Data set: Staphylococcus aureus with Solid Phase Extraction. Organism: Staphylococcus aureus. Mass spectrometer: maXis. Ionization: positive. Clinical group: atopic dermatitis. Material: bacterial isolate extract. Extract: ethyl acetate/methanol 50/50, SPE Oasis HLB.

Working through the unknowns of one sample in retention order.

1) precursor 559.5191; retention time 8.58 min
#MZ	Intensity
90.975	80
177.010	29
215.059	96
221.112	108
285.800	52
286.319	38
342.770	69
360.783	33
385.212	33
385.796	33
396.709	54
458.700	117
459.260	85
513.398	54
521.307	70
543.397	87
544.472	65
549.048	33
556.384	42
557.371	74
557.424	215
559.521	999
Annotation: Ion formula C34H68N2NaO2+; adduct and structure open. This ion alone may not settle the call.

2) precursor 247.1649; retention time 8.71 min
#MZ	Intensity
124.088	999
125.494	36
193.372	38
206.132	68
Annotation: Ion formula C12H19N6+; adduct and structure open. A better scan would help confirm this. (p = 0.96)

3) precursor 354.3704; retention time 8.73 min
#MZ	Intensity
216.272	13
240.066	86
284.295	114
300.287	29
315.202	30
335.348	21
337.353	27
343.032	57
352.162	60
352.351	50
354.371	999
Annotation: Tentative composition C23H48NO+. A better scan would help confirm this.

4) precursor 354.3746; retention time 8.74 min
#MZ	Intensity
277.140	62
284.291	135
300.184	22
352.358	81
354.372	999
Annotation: Tentative composition C23H48NO+. A better scan would help confirm this.

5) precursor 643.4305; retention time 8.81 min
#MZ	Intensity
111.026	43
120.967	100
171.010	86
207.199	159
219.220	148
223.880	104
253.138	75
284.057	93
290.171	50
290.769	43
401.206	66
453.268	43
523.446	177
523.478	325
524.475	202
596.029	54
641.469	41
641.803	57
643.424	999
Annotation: Main product ions: 523.446 C29H64O5P+, 453.268 C23H43NaO5P+, 401.206 C18H35NaO6P+, 253.138 C12H22NaO4+, 120.967 C2H2O4P+. Tentative composition C33H65NaO8P+.

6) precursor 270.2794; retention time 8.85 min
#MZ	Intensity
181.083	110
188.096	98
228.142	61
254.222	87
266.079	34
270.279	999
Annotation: Tentative composition C17H36NO+. Possibly formed in the source.

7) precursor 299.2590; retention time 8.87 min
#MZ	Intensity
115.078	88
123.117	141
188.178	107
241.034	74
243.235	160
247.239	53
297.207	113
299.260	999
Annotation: Tentative composition C18H35O3+. A better scan would help confirm this.

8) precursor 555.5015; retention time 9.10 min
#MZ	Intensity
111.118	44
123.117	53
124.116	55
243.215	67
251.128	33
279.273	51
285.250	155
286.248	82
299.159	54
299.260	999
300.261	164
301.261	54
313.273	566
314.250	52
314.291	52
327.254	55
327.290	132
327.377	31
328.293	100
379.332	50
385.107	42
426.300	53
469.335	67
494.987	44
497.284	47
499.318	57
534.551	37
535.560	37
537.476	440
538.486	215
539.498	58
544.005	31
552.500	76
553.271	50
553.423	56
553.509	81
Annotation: Tentative composition C34H67O5+.

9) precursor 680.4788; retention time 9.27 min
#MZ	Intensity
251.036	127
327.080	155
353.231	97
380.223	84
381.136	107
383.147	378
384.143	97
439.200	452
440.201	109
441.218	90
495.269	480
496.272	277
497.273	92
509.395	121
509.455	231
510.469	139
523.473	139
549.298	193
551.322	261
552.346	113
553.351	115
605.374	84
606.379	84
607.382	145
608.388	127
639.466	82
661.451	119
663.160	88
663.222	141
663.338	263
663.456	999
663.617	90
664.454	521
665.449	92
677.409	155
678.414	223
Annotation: Precursor loses NH3 to 663.456. Fragments: 663.456 C42H64O4P+, 495.269 C30H40O4P+, 439.200 C26H32O4P+. [M+NH4]+ of C42H63O4P, probably Tris(2,4-di-tert-butylphenyl)phosphate, CC(C)(C)c1ccc(OP(=O)(Oc2ccc(C(C)(C)C)cc2C(C)(C)C)Oc2ccc(C(C)(C)C)cc2C(C)(C)C)c(C(C)(C)C)c1. (p = 0.82).
Chance of each structure for C42H63O4P [M+NH4]+: 82% Tris(2,4-di-tert-butylphenyl)phosphate, CC(C)(C)c1ccc(OP(=O)(Oc2ccc(C(C)(C)C)cc2C(C)(C)C)Oc2ccc(C(C)(C)C)cc2C(C)(C)C)c(C(C)(C)C)c1; 18% other

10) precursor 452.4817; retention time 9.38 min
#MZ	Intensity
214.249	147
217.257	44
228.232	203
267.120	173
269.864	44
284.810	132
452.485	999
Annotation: Tentative composition C30H62NO+. A better scan would help confirm this.

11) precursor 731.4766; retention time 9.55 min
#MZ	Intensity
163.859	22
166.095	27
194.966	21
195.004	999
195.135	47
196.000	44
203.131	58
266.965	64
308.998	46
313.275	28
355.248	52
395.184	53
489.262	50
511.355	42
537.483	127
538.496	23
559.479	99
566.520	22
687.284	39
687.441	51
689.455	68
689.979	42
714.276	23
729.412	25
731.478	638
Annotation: Tentative composition C37H73NaO10P+.

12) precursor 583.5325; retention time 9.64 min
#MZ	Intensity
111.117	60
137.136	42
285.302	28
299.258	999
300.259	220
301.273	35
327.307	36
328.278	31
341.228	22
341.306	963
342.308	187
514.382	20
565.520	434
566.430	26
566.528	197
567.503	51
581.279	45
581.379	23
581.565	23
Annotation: Precursor loses H2O to 565.520. Tentative composition C36H71O5+.

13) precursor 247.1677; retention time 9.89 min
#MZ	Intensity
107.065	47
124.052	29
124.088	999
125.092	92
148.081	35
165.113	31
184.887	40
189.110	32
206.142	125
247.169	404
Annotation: Tentative composition C16H23O2+. (p = 0.54)

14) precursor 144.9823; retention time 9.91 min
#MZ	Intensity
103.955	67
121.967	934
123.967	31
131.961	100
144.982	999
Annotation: Tentative composition C5H2N2NaS+. A better scan would help confirm this. Much of the strong signal is not assigned to this ion.

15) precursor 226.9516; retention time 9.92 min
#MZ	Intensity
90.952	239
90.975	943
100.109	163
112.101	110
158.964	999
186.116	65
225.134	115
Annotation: Likely inorganic or metal-containing ion. (p = 0.80)

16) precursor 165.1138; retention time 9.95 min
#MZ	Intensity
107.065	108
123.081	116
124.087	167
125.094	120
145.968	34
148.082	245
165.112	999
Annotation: Ion formula C8H13N4+; adduct and structure open. A better scan would help confirm this.
